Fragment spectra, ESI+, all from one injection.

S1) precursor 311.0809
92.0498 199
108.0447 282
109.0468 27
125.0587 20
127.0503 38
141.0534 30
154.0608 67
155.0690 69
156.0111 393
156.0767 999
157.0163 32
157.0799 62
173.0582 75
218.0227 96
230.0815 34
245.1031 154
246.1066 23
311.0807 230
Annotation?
[M+H]+ of C12H14N4O4S, probably Sulfadimethoxine, COc1cc(NS(=O)(=O)c2ccc(N)cc2)nc(OC)n1. Elutes at 3.9 min.
Peaks:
- m/z 92.0498 C6H6N+ from *c1ccc(N)cc1
- m/z 108.0447 C6H6NO+
- m/z 154.0608 C6H8N3O2+ from *Nc1cc(OC)nc(OC)n1
- m/z 156.0111 C6H6NO2S+ from *S(=O)(=O)c1ccc(N)cc1
- m/z 156.0767 C6H10N3O2+ from *Nc1cc(OC)nc(OC)n1
- m/z 218.0227 C6H8N3O4S+ from *S(=O)(=O)Nc1cc(OC)nc(OC)n1
- m/z 245.1031 C12H13N4O2+
- m/z 311.0807 C12H15N4O4S+ precursor
Structure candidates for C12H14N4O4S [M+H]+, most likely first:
- Sulfadimethoxine, COc1cc(NS(=O)(=O)c2ccc(N)cc2)nc(OC)n1 0.79
- sulphamoprine, COc1cc(OC)nc(NS(=O)(=O)c2ccc(N)cc2)n1 0.09
- Sulfadoxine, COc1ncnc(NS(=O)(=O)c2ccc(N)cc2)c1OC 0.05
- none of these 0.07

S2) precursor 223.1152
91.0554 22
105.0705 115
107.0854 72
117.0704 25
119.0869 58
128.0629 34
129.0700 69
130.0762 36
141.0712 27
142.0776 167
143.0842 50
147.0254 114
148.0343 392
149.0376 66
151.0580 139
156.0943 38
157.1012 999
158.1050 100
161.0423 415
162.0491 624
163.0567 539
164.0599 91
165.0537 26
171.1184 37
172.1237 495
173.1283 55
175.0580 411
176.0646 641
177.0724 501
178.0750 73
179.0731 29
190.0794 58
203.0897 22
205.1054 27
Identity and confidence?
Tentative composition C13H19OS+. Elutes at 4.8 min.
Peaks:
- m/z 105.0705 C8H9+
- m/z 107.0854 C8H11+
- m/z 119.0869 C9H11+
- m/z 129.0700 C10H9+
- m/z 151.0580 C9H11S+
- m/z 157.1012 C12H13+
- m/z 161.0423 C10H9S+
- m/z 163.0567 C10H11S+
- m/z 175.0580 C11H11S+
- m/z 177.0724 C11H13S+

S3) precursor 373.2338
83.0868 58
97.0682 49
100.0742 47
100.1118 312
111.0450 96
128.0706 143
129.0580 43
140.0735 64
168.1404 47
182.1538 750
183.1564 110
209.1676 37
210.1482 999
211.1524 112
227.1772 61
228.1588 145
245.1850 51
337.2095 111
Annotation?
[M+H]+ of C18H32N2O6, probably O=C(O)CCCCC(=O)NCCCCCCNC(=O)CCCCC(=O)O. Elutes at 3.2 min.
Peaks:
- m/z 83.0868 C6H11+
- m/z 100.1118 C6H14N+
- m/z 111.0450 C6H7O2+
- m/z 128.0706 C6H10NO2+
- m/z 182.1538 C11H20NO+
- m/z 210.1482 C12H20NO2+
- m/z 227.1772 C12H23N2O2+
- m/z 228.1588 C12H22NO3+ from *CCCCCCNC(=O)CCCCC(=O)O
- m/z 245.1850 C12H25N2O3+ from *NCCCCCCNC(=O)CCCCC(=O)O
Structure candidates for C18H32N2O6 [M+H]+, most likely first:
- O=C(O)CCCCC(=O)NCCCCCCNC(=O)CCCCC(=O)O 0.78
- none of these 0.22

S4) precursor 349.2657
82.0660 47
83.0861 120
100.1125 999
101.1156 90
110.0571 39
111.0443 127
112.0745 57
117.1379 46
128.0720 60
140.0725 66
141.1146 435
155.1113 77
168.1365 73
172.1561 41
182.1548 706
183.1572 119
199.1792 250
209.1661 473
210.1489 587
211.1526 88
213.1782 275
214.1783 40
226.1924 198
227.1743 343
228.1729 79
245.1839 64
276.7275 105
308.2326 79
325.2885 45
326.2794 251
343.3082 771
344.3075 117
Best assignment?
Low-mass fragments fit 128.0720 C6H10NO2+, 100.1125 C6H14N+, 83.0861 C6H11+. No confident formula. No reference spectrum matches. Elutes at 3.4 min.

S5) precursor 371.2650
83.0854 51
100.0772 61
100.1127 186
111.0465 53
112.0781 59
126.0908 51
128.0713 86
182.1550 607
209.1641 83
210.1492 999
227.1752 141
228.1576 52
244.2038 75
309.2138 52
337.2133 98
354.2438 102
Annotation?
[M+H]+ of C18H34N4O4, probably N'-[6-[(6-amino-6-oxohexanoyl)amino]hexyl]hexanediamide, NC(=O)CCCCC(=O)NCCCCCCNC(=O)CCCCC(N)=O. Elutes at 2.7 min.
Peaks:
- m/z 83.0854 C6H11+
- m/z 100.0772 C5H10NO+ from *CCCCC(N)=O
- m/z 100.1127 C6H14N+
- m/z 126.0908 C7H12NO+
- m/z 128.0713 C6H10NO2+ from *C(=O)CCCCC(N)=O
- m/z 182.1550 C11H20NO+
- m/z 209.1641 C12H21N2O+
- m/z 210.1492 C12H20NO2+
- m/z 227.1752 C12H23N2O2+ from *CCCCCCNC(=O)CCCCC(N)=O
Structure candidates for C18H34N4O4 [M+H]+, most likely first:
- N'-[6-[(6-amino-6-oxohexanoyl)amino]hexyl]hexanediamide, NC(=O)CCCCC(=O)NCCCCCCNC(=O)CCCCC(N)=O 0.75
- none of these 0.25

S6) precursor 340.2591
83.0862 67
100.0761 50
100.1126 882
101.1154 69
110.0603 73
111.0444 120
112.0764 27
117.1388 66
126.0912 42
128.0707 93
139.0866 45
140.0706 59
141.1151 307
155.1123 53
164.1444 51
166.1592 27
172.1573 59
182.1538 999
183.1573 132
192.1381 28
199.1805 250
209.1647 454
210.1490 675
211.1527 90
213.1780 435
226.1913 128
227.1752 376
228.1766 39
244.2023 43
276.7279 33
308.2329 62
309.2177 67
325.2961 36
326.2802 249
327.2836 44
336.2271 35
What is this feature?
Tentative composition C18H34N3O3+. Elutes at 3.8 min.
Peaks:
- m/z 83.0862 C6H11+
- m/z 100.0761 C5H10NO+
- m/z 100.1126 C6H14N+
- m/z 110.0603 C6H8NO+
- m/z 111.0444 C6H7O2+
- m/z 117.1388 C6H17N2+
- m/z 126.0912 C7H12NO+
- m/z 128.0707 C6H10NO2+
- m/z 139.0866 C7H11N2O+
- m/z 140.0706 C7H10NO2+
- m/z 164.1444 C11H18N+
- m/z 182.1538 C11H20NO+
- m/z 199.1805 C11H23N2O+
- m/z 209.1647 C12H21N2O+
- m/z 210.1490 C12H20NO2+
- m/z 226.1913 C12H24N3O+
- m/z 227.1752 C12H23N2O2+
- m/z 244.2023 C12H26N3O2+
- m/z 308.2329 C17H30N3O2+
- m/z 309.2177 C17H29N2O3+
Structure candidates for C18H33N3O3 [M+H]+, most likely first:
- O=C1CCCCCNC(=O)CCCCC(=O)NCCCCCCN1 (in silico) 0.23
- none of these 0.77

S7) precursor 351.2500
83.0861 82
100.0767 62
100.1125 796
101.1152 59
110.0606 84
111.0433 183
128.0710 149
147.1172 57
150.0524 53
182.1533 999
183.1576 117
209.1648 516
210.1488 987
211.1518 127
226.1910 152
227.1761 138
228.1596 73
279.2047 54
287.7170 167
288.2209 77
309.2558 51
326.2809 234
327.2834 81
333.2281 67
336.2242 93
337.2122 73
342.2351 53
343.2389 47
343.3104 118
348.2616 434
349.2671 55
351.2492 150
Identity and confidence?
Low-mass fragments fit 147.1172 C11H15+, 100.1125 C6H14N+, 83.0861 C6H11+. No confident formula. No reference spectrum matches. Elutes at 3.8 min.

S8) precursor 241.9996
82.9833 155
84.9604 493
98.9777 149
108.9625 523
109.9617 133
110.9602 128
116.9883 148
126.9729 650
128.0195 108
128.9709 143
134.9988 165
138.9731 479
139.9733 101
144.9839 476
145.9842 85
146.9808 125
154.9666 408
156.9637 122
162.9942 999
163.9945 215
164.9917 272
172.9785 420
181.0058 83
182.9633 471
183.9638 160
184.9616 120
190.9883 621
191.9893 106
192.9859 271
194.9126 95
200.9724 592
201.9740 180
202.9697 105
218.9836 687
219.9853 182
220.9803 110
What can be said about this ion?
Likely inorganic or metal-containing ion. Elutes at 0.2 min.

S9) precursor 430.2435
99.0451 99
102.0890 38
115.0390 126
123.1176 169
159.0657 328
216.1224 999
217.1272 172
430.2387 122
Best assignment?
[M+H]+ of C21H35NO8, probably COC(=O)CCC(=O)OCCN1C(C)(C)CC(OC(=O)CCC(=O)OC)CC1(C)C. Elutes at 3.4 min.
Peaks:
- m/z 99.0451 C5H7O2+
- m/z 115.0390 C5H7O3+ from *C(=O)CCC(=O)OC
- m/z 123.1176 C9H15+
- m/z 159.0657 C7H11O4+ from *CCOC(=O)CCC(=O)OC
- m/z 216.1224 C10H18NO4+
Structure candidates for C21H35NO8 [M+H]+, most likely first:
- COC(=O)CCC(=O)OCCN1C(C)(C)CC(OC(=O)CCC(=O)OC)CC1(C)C 0.78
- none of these 0.22

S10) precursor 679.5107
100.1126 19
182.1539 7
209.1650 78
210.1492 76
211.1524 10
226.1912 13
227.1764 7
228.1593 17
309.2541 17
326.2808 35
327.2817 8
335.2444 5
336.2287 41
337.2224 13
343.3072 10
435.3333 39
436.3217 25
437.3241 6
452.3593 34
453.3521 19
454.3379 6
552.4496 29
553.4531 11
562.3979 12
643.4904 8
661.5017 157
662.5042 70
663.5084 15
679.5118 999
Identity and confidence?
[M+H]+ of C36H66N6O6; best candidate, uncertain: O=C1CCCCC(=O)NCCCCCCNC(=O)CCCCC(=O)NCCCCCCNC(=O)CCCCC(=O)NCCCCCCN1. Elutes at 3.8 min.
Peaks:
- m/z 100.1126 C6H14N+
- m/z 182.1539 C11H20NO+
- m/z 209.1650 C12H21N2O+
- m/z 210.1492 C12H20NO2+
- m/z 226.1912 C12H24N3O+
- m/z 227.1764 C12H23N2O2+
- m/z 228.1593 C12H22NO3+
- m/z 309.2541 C18H33N2O2+
- m/z 326.2808 C18H36N3O2+
- m/z 336.2287 C18H30N3O3+
- m/z 343.3072 C18H39N4O2+
- m/z 436.3217 C24H42N3O4+
- m/z 452.3593 C24H46N5O3+
- m/z 562.3979 C30H52N5O5+
- m/z 643.4904 C36H63N6O4+
- m/z 661.5017 C36H65N6O5+
- m/z 679.5118 C36H67N6O6+ precursor
Structure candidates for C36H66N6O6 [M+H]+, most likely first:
- O=C1CCCCC(=O)NCCCCCCNC(=O)CCCCC(=O)NCCCCCCNC(=O)CCCCC(=O)NCCCCCCN1 0.60
- none of these 0.40

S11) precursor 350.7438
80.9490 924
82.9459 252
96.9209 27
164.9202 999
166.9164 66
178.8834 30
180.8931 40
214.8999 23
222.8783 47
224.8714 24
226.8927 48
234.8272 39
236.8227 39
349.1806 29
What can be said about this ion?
Likely inorganic or metal-containing ion. Elutes at 0.2 min.

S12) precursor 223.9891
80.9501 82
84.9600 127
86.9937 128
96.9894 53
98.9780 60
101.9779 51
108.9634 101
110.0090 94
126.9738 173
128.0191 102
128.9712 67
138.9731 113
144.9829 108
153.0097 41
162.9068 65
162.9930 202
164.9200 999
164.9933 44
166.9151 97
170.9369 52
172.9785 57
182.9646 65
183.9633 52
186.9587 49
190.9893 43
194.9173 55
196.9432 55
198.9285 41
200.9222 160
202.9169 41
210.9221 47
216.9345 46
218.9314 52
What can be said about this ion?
Likely inorganic or metal-containing ion. A better scan would help confirm this. Elutes at 0.2 min.

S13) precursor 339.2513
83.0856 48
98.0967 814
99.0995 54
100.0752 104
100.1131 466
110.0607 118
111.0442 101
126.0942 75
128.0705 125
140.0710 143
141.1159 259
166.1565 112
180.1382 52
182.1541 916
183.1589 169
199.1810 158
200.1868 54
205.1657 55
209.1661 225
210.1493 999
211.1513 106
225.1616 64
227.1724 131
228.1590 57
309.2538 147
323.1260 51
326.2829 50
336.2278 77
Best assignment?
Low-mass fragments fit 100.1131 C6H14N+, 98.0967 C6H12N+. No confident formula. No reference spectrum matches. Elutes at 3.6 min.

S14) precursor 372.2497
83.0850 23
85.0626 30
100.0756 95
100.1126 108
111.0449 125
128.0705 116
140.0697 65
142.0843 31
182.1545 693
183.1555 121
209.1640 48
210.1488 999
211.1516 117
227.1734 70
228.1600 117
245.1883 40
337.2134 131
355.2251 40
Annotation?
Tentative composition C18H34N3O5+. Elutes at 3.0 min.
Peaks:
- m/z 100.0756 C5H10NO+
- m/z 100.1126 C6H14N+
- m/z 111.0449 C6H7O2+
- m/z 128.0705 C6H10NO2+
- m/z 140.0697 C7H10NO2+
- m/z 182.1545 C11H20NO+
- m/z 209.1640 C12H21N2O+
- m/z 210.1488 C12H20NO2+
- m/z 228.1600 C12H22NO3+
- m/z 337.2134 C18H29N2O4+
Structure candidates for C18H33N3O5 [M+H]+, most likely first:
- NC(=O)CCCCC(=O)NCCCCCCNC(=O)CCCCC(=O)O (in silico) 0.14
- none of these 0.86

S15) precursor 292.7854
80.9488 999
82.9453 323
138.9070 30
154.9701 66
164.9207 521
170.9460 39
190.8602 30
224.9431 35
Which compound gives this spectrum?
Likely inorganic or metal-containing ion. Elutes at 0.2 min.

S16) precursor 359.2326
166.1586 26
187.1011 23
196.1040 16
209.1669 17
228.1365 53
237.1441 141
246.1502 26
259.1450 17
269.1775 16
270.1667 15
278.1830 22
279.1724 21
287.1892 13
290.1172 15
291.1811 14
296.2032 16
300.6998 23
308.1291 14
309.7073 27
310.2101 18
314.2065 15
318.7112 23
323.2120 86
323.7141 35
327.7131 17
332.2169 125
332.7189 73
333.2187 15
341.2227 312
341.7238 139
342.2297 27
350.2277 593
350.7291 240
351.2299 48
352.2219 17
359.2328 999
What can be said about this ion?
Neutral losses: H2O to 341.2227, 2 H2O to 323.2120. No confident formula. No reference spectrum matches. Elutes at 3.8 min.

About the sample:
Source given for the study: fish gut microbiome
Acquired on: maXis
Run details: method: maXis LC-MS/MS; material: gut microbiome culture with seaweed
Dataset: Seaweed Digestion Cultures
